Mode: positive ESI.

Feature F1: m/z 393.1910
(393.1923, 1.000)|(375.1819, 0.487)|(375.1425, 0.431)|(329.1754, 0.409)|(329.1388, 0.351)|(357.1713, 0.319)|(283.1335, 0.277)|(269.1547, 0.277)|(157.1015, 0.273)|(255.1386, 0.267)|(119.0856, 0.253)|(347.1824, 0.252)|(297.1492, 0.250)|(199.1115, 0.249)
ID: Likely formula C21H28O7 ([M+H]+, ion C21H29O7+). Elutes at 6.4 min.
Peak assignments: 393.1923 = C21H29O7+ precursor; 375.1819 = C21H27O6+ (loss of H2O); 357.1713 = C21H25O5+ (loss of 2 H2O); 329.1754 = C20H25O4+ (loss of CH2O2 + H2O); 329.1388 = C19H21O5+ (loss of C2H8O2); 297.1492 = C19H21O3+ (loss of C2H8O4); 283.1335 = C18H19O3+ (loss of C3H10O4); 269.1547 = C18H21O2+ (loss of C3H8O5); 255.1386 = C17H19O2+ (loss of C4H10O5); 199.1115 = C14H15O+ (loss of C7H14O6); 157.1015 = C12H13+; 119.0856 = C9H11+

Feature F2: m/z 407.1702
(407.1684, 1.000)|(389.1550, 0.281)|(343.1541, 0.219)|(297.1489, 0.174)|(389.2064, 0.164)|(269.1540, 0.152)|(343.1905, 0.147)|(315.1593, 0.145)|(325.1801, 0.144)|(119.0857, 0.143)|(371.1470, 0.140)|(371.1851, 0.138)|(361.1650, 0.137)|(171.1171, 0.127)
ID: Likely formula C21H26O8 ([M+H]+, ion C21H27O8+). Elutes at 6.5 min.
Peak assignments: 407.1684 = C21H27O8+ precursor; 361.1650 = C20H25O6+ (loss of CH2O2); 343.1541 = C20H23O5+ (loss of CH2O2 + H2O); 315.1593 = C19H23O4+ (loss of C2H4O4); 297.1489 = C19H21O3+ (loss of C2H6O5); 269.1540 = C18H21O2+ (loss of C3H6O6); 171.1171 = C13H15+; 119.0857 = C9H11+

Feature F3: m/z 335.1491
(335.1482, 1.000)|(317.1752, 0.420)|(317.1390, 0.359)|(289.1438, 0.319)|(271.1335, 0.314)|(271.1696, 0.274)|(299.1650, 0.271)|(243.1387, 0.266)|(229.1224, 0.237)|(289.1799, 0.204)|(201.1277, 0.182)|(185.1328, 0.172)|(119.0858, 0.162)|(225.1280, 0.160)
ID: Likely formula C18H22O6 ([M+H]+, ion C18H23O6+). Elutes at 6.5 min.
Peak assignments: 335.1482 = C18H23O6+ precursor; 317.1390 = C18H21O5+ (loss of H2O); 289.1438 = C17H21O4+ (loss of CH2O2); 271.1335 = C17H19O3+ (loss of CH2O2 + H2O); 243.1387 = C16H19O2+ (loss of C2H4O4); 229.1224 = C15H17O2+ (loss of C3H6O4); 225.1280 = C16H17O+ (loss of C2H6O5); 201.1277 = C14H17O+ (loss of C4H6O5); 185.1328 = C14H17+ (loss of C4H6O6); 119.0858 = C9H11+

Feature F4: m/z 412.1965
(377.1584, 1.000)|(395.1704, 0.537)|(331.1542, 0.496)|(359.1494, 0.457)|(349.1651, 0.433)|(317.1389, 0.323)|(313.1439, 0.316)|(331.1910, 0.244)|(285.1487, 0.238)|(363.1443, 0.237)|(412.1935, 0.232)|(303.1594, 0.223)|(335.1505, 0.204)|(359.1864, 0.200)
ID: Likely formula C20H26O8 ([M+NH4]+, ion C20H30NO8+). Elutes at 6.5 min.
Peak assignments: 412.1935 = C20H30NO8+ precursor; 395.1704 = C20H27O8+ (loss of NH3); 363.1443 = C19H23O7+ (loss of CH7NO); 359.1494 = C20H23O6+ (loss of 2 H2O + NH3); 349.1651 = C19H25O6+ (loss of CH5NO2); 331.1542 = C19H23O5+ (loss of CH7NO3); 317.1389 = C18H21O5+ (loss of C2H9NO3); 313.1439 = C19H21O4+ (loss of CH9NO4); 303.1594 = C18H23O4+ (loss of C2H7NO4); 285.1487 = C18H21O3+ (loss of C2H9NO5)

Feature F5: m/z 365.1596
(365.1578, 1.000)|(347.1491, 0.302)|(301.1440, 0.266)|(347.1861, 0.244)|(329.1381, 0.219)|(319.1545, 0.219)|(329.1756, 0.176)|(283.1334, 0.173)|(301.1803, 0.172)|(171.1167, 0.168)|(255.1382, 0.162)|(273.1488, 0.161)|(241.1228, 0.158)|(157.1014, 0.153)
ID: Likely formula C19H24O7 ([M+H]+, ion C19H25O7+). Elutes at 6.5 min.
Peak assignments: 365.1578 = C19H25O7+ precursor; 347.1491 = C19H23O6+ (loss of H2O); 329.1381 = C19H21O5+ (loss of 2 H2O); 319.1545 = C18H23O5+ (loss of CH2O2); 301.1440 = C18H21O4+ (loss of CH2O2 + H2O); 283.1334 = C18H19O3+ (loss of CH6O4); 273.1488 = C17H21O3+ (loss of C2H4O4); 255.1382 = C17H19O2+ (loss of C2H6O5); 241.1228 = C16H17O2+ (loss of C3H8O5); 171.1167 = C13H15+ (loss of C6H10O7); 157.1014 = C12H13+

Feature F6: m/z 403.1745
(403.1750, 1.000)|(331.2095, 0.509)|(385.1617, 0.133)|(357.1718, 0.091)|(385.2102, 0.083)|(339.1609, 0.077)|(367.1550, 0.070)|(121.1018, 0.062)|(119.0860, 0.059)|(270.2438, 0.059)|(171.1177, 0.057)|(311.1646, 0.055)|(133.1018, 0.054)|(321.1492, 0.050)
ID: Composition C22H27O7+; not identified further. This scan alone may not settle the call. Elutes at 6.5 min.

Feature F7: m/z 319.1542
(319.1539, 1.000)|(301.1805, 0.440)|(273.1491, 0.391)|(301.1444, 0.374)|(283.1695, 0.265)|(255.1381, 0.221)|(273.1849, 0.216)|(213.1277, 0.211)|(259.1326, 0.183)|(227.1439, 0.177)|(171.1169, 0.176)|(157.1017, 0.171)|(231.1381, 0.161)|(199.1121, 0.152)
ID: Composition C18H23O5+; not identified further. Elutes at 6.5 min.
Peak assignments: 319.1539 = C18H23O5+ precursor; 301.1444 = C18H21O4+ (loss of H2O); 273.1491 = C17H21O3+ (loss of CH2O2); 259.1326 = C16H19O3+ (loss of C2H4O2); 255.1381 = C17H19O2+ (loss of CH2O2 + H2O); 231.1381 = C15H19O2+ (loss of C3H4O3); 227.1439 = C16H19O+ (loss of C2H4O4); 213.1277 = C15H17O+ (loss of C3H6O4); 199.1121 = C14H15O+ (loss of C4H8O4); 171.1169 = C13H15+ (loss of C5H8O5); 157.1017 = C12H13+ (loss of C6H10O5)

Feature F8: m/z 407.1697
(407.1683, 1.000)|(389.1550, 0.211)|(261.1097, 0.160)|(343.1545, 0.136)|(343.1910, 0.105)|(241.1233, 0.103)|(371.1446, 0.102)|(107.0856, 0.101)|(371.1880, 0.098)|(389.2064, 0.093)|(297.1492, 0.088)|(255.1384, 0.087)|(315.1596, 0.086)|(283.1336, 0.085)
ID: Likely formula C21H26O8 ([M+H]+, ion C21H27O8+). Elutes at 6.6 min.
Peak assignments: 407.1683 = C21H27O8+ precursor; 343.1545 = C20H23O5+ (loss of CH2O2 + H2O); 315.1596 = C19H23O4+ (loss of C2H4O4); 297.1492 = C19H21O3+ (loss of C2H6O5); 283.1336 = C18H19O3+ (loss of C3H8O5); 255.1384 = C17H19O2+ (loss of C4H8O6); 241.1233 = C16H17O2+ (loss of C5H10O6); 107.0856 = C8H11+

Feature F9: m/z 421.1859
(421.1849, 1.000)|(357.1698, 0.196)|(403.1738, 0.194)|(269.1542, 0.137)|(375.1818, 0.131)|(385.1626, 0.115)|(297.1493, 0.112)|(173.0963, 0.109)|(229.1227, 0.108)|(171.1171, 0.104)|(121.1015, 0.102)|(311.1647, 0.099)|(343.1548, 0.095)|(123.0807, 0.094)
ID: Likely formula C22H28O8 ([M+H]+, ion C22H29O8+). Elutes at 6.6 min.
Ranked candidates for C22H28O8 [M+H]+: 0.07 CC(=O)OC1C(=O)OC2CC3C(C)=CC(=O)C(O)C3(C)C3C4OCC23C1C(C)C4O (in silico); 0.04 CC(=CO)C1OC(=O)C2OC23C1(C)CCC1C2(CCC(=O)C13C)COC(=O)CC2O; 0.03 CC(=O)OC1C2CC3C(=O)C4(C)CC(C)C(O)(O4)C4C(=O)OC25CC(C)C1(C)OC345 (in silico); 0.86 none of these
Peak assignments: 421.1849 = C22H29O8+ precursor; 375.1818 = C21H27O6+ (loss of CH2O2); 357.1698 = C21H25O5+ (loss of CH2O2 + H2O); 343.1548 = C20H23O5+ (loss of C2H6O3); 311.1647 = C20H23O3+ (loss of C2H6O5); 297.1493 = C19H21O3+ (loss of C3H8O5); 269.1542 = C18H21O2+ (loss of C4H8O6); 229.1227 = C15H17O2+ (loss of C7H12O6); 173.0963 = C12H13O+; 171.1171 = C13H15+; 123.0807 = C8H11O+; 121.1015 = C9H13+

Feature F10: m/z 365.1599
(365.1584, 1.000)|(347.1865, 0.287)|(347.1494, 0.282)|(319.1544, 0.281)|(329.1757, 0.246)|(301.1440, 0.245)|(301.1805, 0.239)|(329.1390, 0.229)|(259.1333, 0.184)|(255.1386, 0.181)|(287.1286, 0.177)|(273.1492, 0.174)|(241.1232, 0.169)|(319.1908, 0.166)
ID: Likely formula C19H24O7 ([M+H]+, ion C19H25O7+). Elutes at 6.6 min.
Peak assignments: 365.1584 = C19H25O7+ precursor; 347.1494 = C19H23O6+ (loss of H2O); 329.1390 = C19H21O5+ (loss of 2 H2O); 319.1544 = C18H23O5+ (loss of CH2O2); 301.1440 = C18H21O4+ (loss of CH2O2 + H2O); 287.1286 = C17H19O4+ (loss of C2H6O3); 273.1492 = C17H21O3+ (loss of C2H4O4); 259.1333 = C16H19O3+ (loss of C3H6O4); 255.1386 = C17H19O2+ (loss of C2H6O5); 241.1232 = C16H17O2+ (loss of C3H8O5)

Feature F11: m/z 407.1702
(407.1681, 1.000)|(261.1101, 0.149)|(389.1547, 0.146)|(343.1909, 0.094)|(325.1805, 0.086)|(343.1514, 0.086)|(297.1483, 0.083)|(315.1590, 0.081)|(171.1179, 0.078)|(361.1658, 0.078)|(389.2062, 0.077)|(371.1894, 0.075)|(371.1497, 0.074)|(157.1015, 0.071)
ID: Tentative composition C21H27O8+. This scan alone may not settle the call. Elutes at 6.7 min.
Peak assignments: 407.1681 = C21H27O8+ precursor; 371.1497 = C21H23O6+ (loss of 2 H2O); 361.1658 = C20H25O6+ (loss of CH2O2); 315.1590 = C19H23O4+ (loss of C2H4O4); 297.1483 = C19H21O3+ (loss of C2H6O5); 171.1179 = C13H15+; 157.1015 = C12H13+

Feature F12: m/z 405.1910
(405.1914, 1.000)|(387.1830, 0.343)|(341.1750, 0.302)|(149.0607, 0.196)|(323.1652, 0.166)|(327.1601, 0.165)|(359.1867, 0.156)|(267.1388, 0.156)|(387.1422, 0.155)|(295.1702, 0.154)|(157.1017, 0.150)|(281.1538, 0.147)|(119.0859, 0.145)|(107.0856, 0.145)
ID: Likely formula C22H28O7 ([M+H]+, ion C22H29O7+). Elutes at 6.7 min.
Peak assignments: 405.1914 = C22H29O7+ precursor; 359.1867 = C21H27O5+ (loss of CH2O2); 341.1750 = C21H25O4+ (loss of CH2O2 + H2O); 327.1601 = C20H23O4+ (loss of C2H6O3); 323.1652 = C21H23O3+ (loss of CH6O4); 295.1702 = C20H23O2+ (loss of C2H6O5); 281.1538 = C19H21O2+ (loss of C3H8O5); 267.1388 = C18H19O2+ (loss of C4H10O5); 157.1017 = C12H13+; 149.0607 = C9H9O2+; 119.0859 = C9H11+; 107.0856 = C8H11+

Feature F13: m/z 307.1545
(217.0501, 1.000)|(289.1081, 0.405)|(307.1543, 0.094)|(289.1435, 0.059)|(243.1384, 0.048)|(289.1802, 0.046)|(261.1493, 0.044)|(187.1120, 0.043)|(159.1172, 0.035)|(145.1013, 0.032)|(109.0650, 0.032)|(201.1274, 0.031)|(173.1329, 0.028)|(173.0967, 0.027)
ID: Likely formula C17H22O5 ([M+H]+, ion C17H23O5+). Much of the strong signal is not assigned to this ion. Elutes at 6.7 min.

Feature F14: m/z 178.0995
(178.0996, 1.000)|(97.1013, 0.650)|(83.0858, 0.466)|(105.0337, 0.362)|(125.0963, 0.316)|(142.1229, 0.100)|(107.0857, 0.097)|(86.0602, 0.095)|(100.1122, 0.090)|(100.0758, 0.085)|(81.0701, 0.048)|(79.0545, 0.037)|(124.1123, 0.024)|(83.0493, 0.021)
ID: [M+H]+ of C8H16ClNO; best candidate, uncertain: 8-chlorooctanamide, NC(=O)CCCCCCCCl. Likely class: Fatty Acyls. Elutes at 6.7 min.
Ranked candidates for C8H16ClNO [M+H]+: 0.63 8-chlorooctanamide, NC(=O)CCCCCCCCl; 0.37 none of these
Peak assignments: 178.0996 = C8H17ClNO+ precursor; 142.1229 = C8H16NO+ (loss of HCl); 100.1122 = C6H14N+ (loss of C2H3ClO); 100.0758 = C5H10NO+ (loss of C3H7Cl); 97.1013 = C7H13+ (loss of CH4ClNO); 86.0602 = C4H8NO+ (loss of C4H9Cl); 83.0858 = C6H11+ (loss of C2H6ClNO); 81.0701 = C6H9+ (loss of C2H8ClNO); 79.0545 = C6H7+ (loss of C2H10ClNO)

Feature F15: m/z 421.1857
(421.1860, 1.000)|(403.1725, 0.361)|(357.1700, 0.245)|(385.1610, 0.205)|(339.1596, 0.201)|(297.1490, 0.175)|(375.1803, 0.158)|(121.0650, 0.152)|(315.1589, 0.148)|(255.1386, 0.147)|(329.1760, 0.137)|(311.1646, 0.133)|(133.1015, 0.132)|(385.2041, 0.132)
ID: Likely formula C22H28O8 ([M+H]+, ion C22H29O8+). Elutes at 6.7 min.
Ranked candidates for C22H28O8 [M+H]+: 0.10 CC1CC12C(=O)C1=C(C(=O)C2O)C2(C)CCCC(C)(CC(=O)O)C2C(O)C1OC=O; 0.90 none of these
Peak assignments: 421.1860 = C22H29O8+ precursor; 375.1803 = C21H27O6+ (loss of CH2O2); 357.1700 = C21H25O5+ (loss of CH2O2 + H2O); 339.1596 = C21H23O4+ (loss of CH6O4); 329.1760 = C20H25O4+ (loss of C2H4O4); 315.1589 = C19H23O4+ (loss of C3H6O4); 311.1646 = C20H23O3+ (loss of C2H6O5); 297.1490 = C19H21O3+ (loss of C3H8O5); 255.1386 = C17H19O2+ (loss of C5H10O6); 133.1015 = C10H13+; 121.0650 = C8H9O+

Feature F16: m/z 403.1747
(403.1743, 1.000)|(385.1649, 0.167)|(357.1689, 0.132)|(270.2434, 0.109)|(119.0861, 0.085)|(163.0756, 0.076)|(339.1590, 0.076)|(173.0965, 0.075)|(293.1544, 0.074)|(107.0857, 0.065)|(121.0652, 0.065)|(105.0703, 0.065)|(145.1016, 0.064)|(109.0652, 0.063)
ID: Tentative composition C22H27O7+. Elutes at 6.8 min.
Peak assignments: 403.1743 = C22H27O7+ precursor; 385.1649 = C22H25O6+ (loss of H2O); 357.1689 = C21H25O5+ (loss of CH2O2); 339.1590 = C21H23O4+ (loss of CH2O2 + H2O); 293.1544 = C20H21O2+ (loss of C2H6O5); 173.0965 = C12H13O+; 163.0756 = C10H11O2+; 145.1016 = C11H13+; 121.0652 = C8H9O+; 119.0861 = C9H11+; 109.0652 = C7H9O+; 107.0857 = C8H11+; 105.0703 = C8H9+

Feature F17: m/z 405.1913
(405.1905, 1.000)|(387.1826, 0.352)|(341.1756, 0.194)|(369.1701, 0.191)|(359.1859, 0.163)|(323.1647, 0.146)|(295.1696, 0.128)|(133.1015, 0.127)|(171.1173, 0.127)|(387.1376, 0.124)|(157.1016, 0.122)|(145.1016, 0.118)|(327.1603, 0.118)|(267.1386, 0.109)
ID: Likely formula C22H28O7 ([M+H]+, ion C22H29O7+). Elutes at 6.8 min.
Peak assignments: 405.1905 = C22H29O7+ precursor; 369.1701 = C22H25O5+ (loss of 2 H2O); 359.1859 = C21H27O5+ (loss of CH2O2); 341.1756 = C21H25O4+ (loss of CH2O2 + H2O); 327.1603 = C20H23O4+ (loss of C2H6O3); 323.1647 = C21H23O3+ (loss of CH6O4); 295.1696 = C20H23O2+ (loss of C2H6O5); 267.1386 = C18H19O2+ (loss of C4H10O5); 171.1173 = C13H15+; 157.1016 = C12H13+; 145.1016 = C11H13+; 133.1015 = C10H13+

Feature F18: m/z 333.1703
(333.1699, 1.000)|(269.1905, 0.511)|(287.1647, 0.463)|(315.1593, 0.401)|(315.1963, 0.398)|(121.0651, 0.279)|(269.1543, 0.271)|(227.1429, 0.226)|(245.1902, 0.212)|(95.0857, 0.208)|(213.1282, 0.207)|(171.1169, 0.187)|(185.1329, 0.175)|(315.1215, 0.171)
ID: Composition C19H25O5+; not identified further. Elutes at 6.8 min.
Peak assignments: 333.1699 = C19H25O5+ precursor; 315.1593 = C19H23O4+ (loss of H2O); 287.1647 = C18H23O3+ (loss of CH2O2); 269.1543 = C18H21O2+ (loss of CH2O2 + H2O); 245.1902 = C17H25O+ (loss of C2O4); 227.1429 = C16H19O+ (loss of C3H6O4); 213.1282 = C15H17O+ (loss of C4H8O4); 185.1329 = C14H17+ (loss of C5H8O5); 171.1169 = C13H15+ (loss of C6H10O5); 121.0651 = C8H9O+; 95.0857 = C7H11+

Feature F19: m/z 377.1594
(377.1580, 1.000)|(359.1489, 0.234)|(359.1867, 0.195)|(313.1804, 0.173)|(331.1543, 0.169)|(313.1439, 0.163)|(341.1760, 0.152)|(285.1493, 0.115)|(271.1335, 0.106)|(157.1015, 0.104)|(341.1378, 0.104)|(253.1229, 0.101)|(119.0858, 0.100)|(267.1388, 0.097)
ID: Likely formula C20H24O7 ([M+H]+, ion C20H25O7+). Elutes at 6.8 min.
Peak assignments: 377.1580 = C20H25O7+ precursor; 359.1489 = C20H23O6+ (loss of H2O); 341.1378 = C20H21O5+ (loss of 2 H2O); 331.1543 = C19H23O5+ (loss of CH2O2); 313.1439 = C19H21O4+ (loss of CH2O2 + H2O); 285.1493 = C18H21O3+ (loss of C2H4O4); 271.1335 = C17H19O3+ (loss of C3H6O4); 267.1388 = C18H19O2+ (loss of C2H6O5); 253.1229 = C17H17O2+ (loss of C3H8O5); 157.1015 = C12H13+; 119.0858 = C9H11+

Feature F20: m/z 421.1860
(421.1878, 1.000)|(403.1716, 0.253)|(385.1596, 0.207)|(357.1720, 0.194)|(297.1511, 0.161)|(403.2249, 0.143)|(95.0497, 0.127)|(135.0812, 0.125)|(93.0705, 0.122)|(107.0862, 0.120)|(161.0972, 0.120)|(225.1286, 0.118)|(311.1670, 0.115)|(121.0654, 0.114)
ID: Likely formula C22H28O8 ([M+H]+, ion C22H29O8+). Elutes at 6.8 min.

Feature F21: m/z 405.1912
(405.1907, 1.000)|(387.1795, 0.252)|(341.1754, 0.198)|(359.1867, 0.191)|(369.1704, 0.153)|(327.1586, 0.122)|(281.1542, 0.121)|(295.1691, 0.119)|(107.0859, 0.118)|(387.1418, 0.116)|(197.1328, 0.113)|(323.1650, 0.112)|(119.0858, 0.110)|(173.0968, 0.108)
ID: Likely formula C22H28O7 ([M+H]+, ion C22H29O7+). Elutes at 6.9 min.
Peak assignments: 405.1907 = C22H29O7+ precursor; 387.1795 = C22H27O6+ (loss of H2O); 369.1704 = C22H25O5+ (loss of 2 H2O); 359.1867 = C21H27O5+ (loss of CH2O2); 341.1754 = C21H25O4+ (loss of CH2O2 + H2O); 327.1586 = C20H23O4+ (loss of C2H6O3); 323.1650 = C21H23O3+ (loss of CH6O4); 295.1691 = C20H23O2+ (loss of C2H6O5); 281.1542 = C19H21O2+ (loss of C3H8O5); 197.1328 = C15H17+; 173.0968 = C12H13O+; 119.0858 = C9H11+; 107.0859 = C8H11+

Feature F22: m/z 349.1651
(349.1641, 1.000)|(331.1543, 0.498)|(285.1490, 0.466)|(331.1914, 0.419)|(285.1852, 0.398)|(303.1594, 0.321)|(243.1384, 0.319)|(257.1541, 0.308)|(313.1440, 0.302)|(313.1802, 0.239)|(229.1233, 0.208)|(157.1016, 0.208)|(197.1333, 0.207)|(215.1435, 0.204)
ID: Likely formula C19H24O6 ([M+H]+, ion C19H25O6+). Elutes at 6.9 min.
Peak assignments: 349.1641 = C19H25O6+ precursor; 331.1543 = C19H23O5+ (loss of H2O); 313.1440 = C19H21O4+ (loss of 2 H2O); 303.1594 = C18H23O4+ (loss of CH2O2); 285.1490 = C18H21O3+ (loss of CH2O2 + H2O); 257.1541 = C17H21O2+ (loss of C2H4O4); 243.1384 = C16H19O2+ (loss of C3H6O4); 229.1233 = C15H17O2+ (loss of C4H8O4); 215.1435 = C15H19O+ (loss of C4H6O5); 197.1333 = C15H17+ (loss of C4H8O6); 157.1016 = C12H13+ (loss of C7H12O6)

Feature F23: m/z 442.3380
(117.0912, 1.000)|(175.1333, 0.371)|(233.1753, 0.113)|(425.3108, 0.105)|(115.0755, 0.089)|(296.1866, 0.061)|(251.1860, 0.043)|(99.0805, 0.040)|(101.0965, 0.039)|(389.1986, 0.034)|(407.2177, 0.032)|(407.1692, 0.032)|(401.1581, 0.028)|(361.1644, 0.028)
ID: Likely PPG (7), CC(O)COC(C)COC(C)COC(C)COC(C)COC(C)COC(C)CO (C21H44O8, [M+NH4]+). Likely class: Organooxygen compounds. Elutes at 7.0 min.
Ranked candidates for C21H44O8 [M+NH4]+: 0.73 PPG (7), CC(O)COC(C)COC(C)COC(C)COC(C)COC(C)COC(C)CO; 0.04 CC(O)COCC(C)OCC(C)OCC(C)OCC(C)OCC(C)OCC(C)O; 0.23 none of these
Peak assignments: 425.3108 = C21H45O8+ (loss of NH3); 251.1860 = C12H27O5+ (loss of C9H21NO3); 233.1753 = C12H25O4+; 175.1333 = C9H19O3+; 117.0912 = C6H13O2+; 115.0755 = C6H11O2+; 99.0805 = C6H11O+

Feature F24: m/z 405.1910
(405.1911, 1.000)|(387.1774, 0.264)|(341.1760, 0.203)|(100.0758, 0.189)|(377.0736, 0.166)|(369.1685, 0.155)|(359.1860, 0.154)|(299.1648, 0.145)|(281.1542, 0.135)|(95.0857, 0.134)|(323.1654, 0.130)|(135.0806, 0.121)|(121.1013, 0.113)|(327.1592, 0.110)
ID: Likely formula C22H28O7 ([M+H]+, ion C22H29O7+). Elutes at 7.0 min.
Ranked candidates for C22H28O7 [M+H]+: 0.15 Scytalidic-acid, CCCCCC1CC2=C(CC(O)(CCCC)CC3=C1C(=O)OC3=O)C(=O)OC2=O; 0.04 CC1C(=O)OC2CC34C5OC(=O)C3(OC3OC(=O)C(C)C34C(C(C)(C)C)C5C)C21; 0.81 none of these
Peak assignments: 405.1911 = C22H29O7+ precursor; 359.1860 = C21H27O5+ (loss of CH2O2); 341.1760 = C21H25O4+ (loss of CH2O2 + H2O); 327.1592 = C20H23O4+ (loss of C2H6O3); 323.1654 = C21H23O3+ (loss of CH6O4); 299.1648 = C19H23O3+ (loss of C3H6O4); 281.1542 = C19H21O2+ (loss of C3H8O5); 135.0806 = C9H11O+; 121.1013 = C9H13+; 95.0857 = C7H11+

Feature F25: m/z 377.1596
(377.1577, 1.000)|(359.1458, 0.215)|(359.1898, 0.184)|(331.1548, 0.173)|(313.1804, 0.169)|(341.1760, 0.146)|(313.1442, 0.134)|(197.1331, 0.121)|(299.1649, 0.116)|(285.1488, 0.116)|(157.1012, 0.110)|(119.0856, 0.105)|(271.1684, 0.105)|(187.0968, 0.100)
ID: Likely formula C20H24O7 ([M+H]+, ion C20H25O7+). Elutes at 7.0 min.
Peak assignments: 377.1577 = C20H25O7+ precursor; 331.1548 = C19H23O5+ (loss of CH2O2); 313.1442 = C19H21O4+ (loss of CH2O2 + H2O); 299.1649 = C19H23O3+ (loss of CH2O4); 285.1488 = C18H21O3+ (loss of C2H4O4); 197.1331 = C15H17+ (loss of C5H8O7); 187.0968 = C9H15O4+ (loss of C11H10O3); 157.1012 = C12H13+; 119.0856 = C9H11+

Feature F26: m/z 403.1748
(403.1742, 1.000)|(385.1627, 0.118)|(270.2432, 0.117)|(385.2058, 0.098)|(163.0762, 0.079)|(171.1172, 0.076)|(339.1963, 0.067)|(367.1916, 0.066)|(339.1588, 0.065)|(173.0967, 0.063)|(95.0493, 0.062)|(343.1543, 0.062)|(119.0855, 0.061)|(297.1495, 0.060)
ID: Tentative composition C22H27O7+. Elutes at 7.0 min.
Peak assignments: 403.1742 = C22H27O7+ precursor; 343.1543 = C20H23O5+ (loss of C2H4O2); 339.1588 = C21H23O4+ (loss of CH2O2 + H2O); 297.1495 = C19H21O3+ (loss of C3H6O4); 173.0967 = C12H13O+; 171.1172 = C13H15+; 163.0762 = C10H11O2+; 119.0855 = C9H11+; 95.0493 = C6H7O+

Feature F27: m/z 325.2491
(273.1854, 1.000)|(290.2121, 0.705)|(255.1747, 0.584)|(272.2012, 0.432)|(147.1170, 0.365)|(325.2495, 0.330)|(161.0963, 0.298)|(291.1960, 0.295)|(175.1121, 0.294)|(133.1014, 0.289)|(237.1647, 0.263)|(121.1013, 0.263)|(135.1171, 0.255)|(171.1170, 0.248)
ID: Tentative composition C18H33N2O3+. This spectrum alone may not be enough to confirm it. Elutes at 7.0 min.
Peak assignments: 325.2495 = C18H33N2O3+ precursor; 290.2121 = C18H28NO2+ (loss of H2O + NH3); 272.2012 = C18H26NO+ (loss of 2 H2O + NH3); 175.1121 = C12H15O+ (loss of C6H18N2O2); 171.1170 = C13H15+ (loss of C5H18N2O3); 161.0963 = C11H13O+ (loss of C7H20N2O2); 147.1170 = C11H15+ (loss of C7H18N2O3); 135.1171 = C10H15+ (loss of C8H18N2O3); 133.1014 = C10H13+ (loss of C8H20N2O3); 121.1013 = C9H13+

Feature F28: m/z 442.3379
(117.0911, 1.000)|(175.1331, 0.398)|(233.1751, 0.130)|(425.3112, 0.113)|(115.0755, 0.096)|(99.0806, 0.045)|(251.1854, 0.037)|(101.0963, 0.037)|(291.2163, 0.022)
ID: Likely PPG (7), CC(O)COC(C)COC(C)COC(C)COC(C)COC(C)COC(C)CO (C21H44O8, [M+NH4]+). Likely class: Organooxygen compounds. Elutes at 7.1 min.
Ranked candidates for C21H44O8 [M+NH4]+: 0.76 PPG (7), CC(O)COC(C)COC(C)COC(C)COC(C)COC(C)COC(C)CO; 0.04 CC(O)COCC(C)OCC(C)OCC(C)OCC(C)OCC(C)OCC(C)O; 0.20 none of these
Peak assignments: 425.3112 = C21H45O8+ (loss of NH3); 233.1751 = C12H25O4+; 175.1331 = C9H19O3+; 117.0911 = C6H13O2+; 115.0755 = C6H11O2+; 99.0806 = C6H11O+

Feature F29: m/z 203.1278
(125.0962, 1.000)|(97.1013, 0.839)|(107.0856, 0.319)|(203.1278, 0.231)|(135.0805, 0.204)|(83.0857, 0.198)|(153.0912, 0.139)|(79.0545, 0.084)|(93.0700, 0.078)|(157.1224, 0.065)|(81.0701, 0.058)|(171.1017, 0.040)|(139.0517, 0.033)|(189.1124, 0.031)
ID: [M+H]+ of C10H18O4; a weak lead is COC(=O)CCCCCCCC(=O)O or something close to it. Elutes at 7.2 min.
Ranked candidates for C10H18O4 [M+H]+: 0.39 COC(=O)CCCCCCCC(=O)O; 0.09 Sebacic acid, O=C(O)CCCCCCCCC(=O)O; 0.52 none of these
Peak assignments: 203.1278 = C10H19O4+ precursor; 171.1017 = C9H15O3+ (loss of CH4O); 157.1224 = C9H17O2+ (loss of CH2O2); 153.0912 = C9H13O2+ (loss of CH6O2); 135.0805 = C9H11O+ (loss of CH8O3); 125.0962 = C8H13O+ (loss of C2H6O3); 107.0856 = C8H11+ (loss of C2H8O4); 97.1013 = C7H13+ (loss of C3H6O4); 93.0700 = C7H9+ (loss of C3H10O4); 83.0857 = C6H11+ (loss of C4H8O4); 81.0701 = C6H9+ (loss of C4H10O4); 79.0545 = C6H7+ (loss of C4H12O4)

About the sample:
Source given for the study: environmental samples
Instrument: Q Exactive
Sample: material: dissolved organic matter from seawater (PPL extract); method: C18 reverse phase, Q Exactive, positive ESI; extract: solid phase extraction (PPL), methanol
Dataset: Lab ETNP 2017 and 2018
Accession: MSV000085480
